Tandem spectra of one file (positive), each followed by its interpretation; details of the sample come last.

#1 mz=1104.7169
strong (>30%): 682.6354 [C42H84NO5+] 683.6407
medium (5-30%): 191.1794 [C14H23+] 398.9076 [C5H4O19P+] 404.7370 489.1001 492.2708 [C23H43NO8P+] 664.6169 694.7784 719.7377 768.6555 885.2601 946.9679 958.0166
Assignment: Best ion formula, uncertain: C54H107NO19P+. (p = 0.57). Eluted at 394 s.
Chance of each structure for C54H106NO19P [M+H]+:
- 0.29 MIPC-D (C24), CCCCCCCCCCCCCCCCCCCCCC(O)C(O)C(=O)NC(COP(=O)(O)OC1C(O)C(O)C(O)C(O)C1OC1OC(CO)C(O)C(O)C1O)C(O)C(O)CCCCCCCCCCCCCC
- 0.71 none of these

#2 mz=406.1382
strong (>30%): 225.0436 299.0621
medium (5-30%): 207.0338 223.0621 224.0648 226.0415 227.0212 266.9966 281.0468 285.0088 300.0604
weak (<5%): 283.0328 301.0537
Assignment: Reads as siloxane background ion. (p = 0.95). Eluted at 425 s.

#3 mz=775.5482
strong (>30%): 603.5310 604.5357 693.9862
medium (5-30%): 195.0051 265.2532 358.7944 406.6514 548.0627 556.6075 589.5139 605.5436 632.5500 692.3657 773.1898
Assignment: Best ion formula, uncertain: C42H80O10P+. Much of the strong signal is not assigned to this ion. Eluted at 455 s.

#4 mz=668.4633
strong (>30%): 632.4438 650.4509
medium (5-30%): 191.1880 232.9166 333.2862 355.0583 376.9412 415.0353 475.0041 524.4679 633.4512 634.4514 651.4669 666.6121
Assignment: Mass differences fit H2O to 650.4509, 2 H2O to 632.4438. Eluted at 476 s.

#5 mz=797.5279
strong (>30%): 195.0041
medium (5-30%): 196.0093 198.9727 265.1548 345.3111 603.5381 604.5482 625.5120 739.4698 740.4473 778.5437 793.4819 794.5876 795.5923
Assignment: Best ion formula, uncertain: C42H79NaO10P+. Eluted at 516 s.

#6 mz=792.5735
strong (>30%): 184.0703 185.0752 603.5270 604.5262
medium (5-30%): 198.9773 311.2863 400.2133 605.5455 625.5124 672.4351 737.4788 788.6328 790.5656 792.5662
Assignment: Best ion formula, uncertain: C42H83NO10P+. Eluted at 530 s.

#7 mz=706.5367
strong (>30%): 565.5176 [C36H69O4+] 566.5222
medium (5-30%): 184.0729 [C5H15NO4P+] 239.2438 342.0286 355.0797 359.0360 392.3377 [C21H46NO5+] 429.0910 537.4870 [C34H65O4+] 551.5004 [C35H67O4+] 563.5042 [C36H67O4+] 567.5245
weak (<5%): 535.4737
Assignment: Best ion formula, uncertain: C38H77NO8P+. Class: Glycerophospholipids. (p = 0.88). Eluted at 531 s.

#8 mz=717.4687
strong (>30%): 195.0054 313.2738 [C19H37O3+] 523.4691 524.4734 575.5003 [C35H68NaO4+] 577.5226 579.3651 593.3761 [C28H59NaO9P+]
medium (5-30%): 327.0853 453.2108 454.2246 576.5109 578.5315 715.6303
Assignment: Best ion formula, uncertain: C36H71NaO10P+. Eluted at 538 s.

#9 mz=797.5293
strong (>30%): 195.0019 [C3H9NaO6P+] 604.5393
medium (5-30%): 197.0107 226.1633 360.0365 429.2165 540.3088 603.5290 [C37H72NaO4+] 605.5481 625.5166 739.4505 [C38H69NaO10P+ (loss of C4H10)] 739.4937 795.6200 797.5241 [C42H79NaO10P+ (precursor)]
Assignment: Ion C42H79NaO10P+, likely [M+Na]+ of C42H79O10P; structure open. Class: Glycerophospholipids. (p = 0.74). Eluted at 549 s.

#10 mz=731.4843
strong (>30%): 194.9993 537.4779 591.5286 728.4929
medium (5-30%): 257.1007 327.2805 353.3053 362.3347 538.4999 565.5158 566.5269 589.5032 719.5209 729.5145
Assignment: Best ion formula, uncertain: C37H73NaO10P+. This ion alone may not settle the call. Eluted at 567 s.

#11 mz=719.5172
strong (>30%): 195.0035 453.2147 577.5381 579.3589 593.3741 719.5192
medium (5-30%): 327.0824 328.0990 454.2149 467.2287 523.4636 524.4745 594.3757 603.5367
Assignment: Best ion formula, uncertain: C39H76O9P+. This scan alone may not settle the call. Much of the strong signal is not assigned to this ion. Eluted at 578 s.

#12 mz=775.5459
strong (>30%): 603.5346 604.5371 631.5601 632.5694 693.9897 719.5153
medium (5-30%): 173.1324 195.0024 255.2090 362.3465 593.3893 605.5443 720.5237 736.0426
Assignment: Ion C42H80O10P+, likely [M+H]+ of C42H79O10P; structure open. Eluted at 579 s.

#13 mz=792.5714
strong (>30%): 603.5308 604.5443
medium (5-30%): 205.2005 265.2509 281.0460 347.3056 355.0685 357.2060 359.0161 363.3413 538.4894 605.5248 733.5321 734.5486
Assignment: Best ion formula, uncertain: C42H83NO10P+. Eluted at 614 s.

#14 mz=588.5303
strong (>30%): 310.3127 332.2936 [C20H39NNaO+] 333.2974 588.5306 [C36H71NNaO3+ (precursor)]
medium (5-30%): 167.9907 213.0060 255.9824 306.3042 308.2955 [C20H38NO+] 424.3206 453.3194 585.4807 586.4979 586.5483
Assignment: Ion C36H71NNaO3+, likely [M+Na]+ of C36H71NO3; structure open. This ion alone may not settle the call. (p = 0.82). Eluted at 640 s.

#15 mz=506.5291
strong (>30%): 424.4511 [C28H58NO+ (loss of C6H10)]
medium (5-30%): 215.7925 310.3022 363.7999 425.4547 426.4572 503.2821 506.5303 [C34H68NO+ (precursor)]
weak (<5%): 404.8031 424.5182 457.2636
Assignment: Best ion formula, uncertain: C34H68NO+. (p = 0.60). Eluted at 718 s.

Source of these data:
Mass spectrometer: maXis
Method: C18 reversed phase, ESI, maXis Q-TOF
Run type: blank
Dataset: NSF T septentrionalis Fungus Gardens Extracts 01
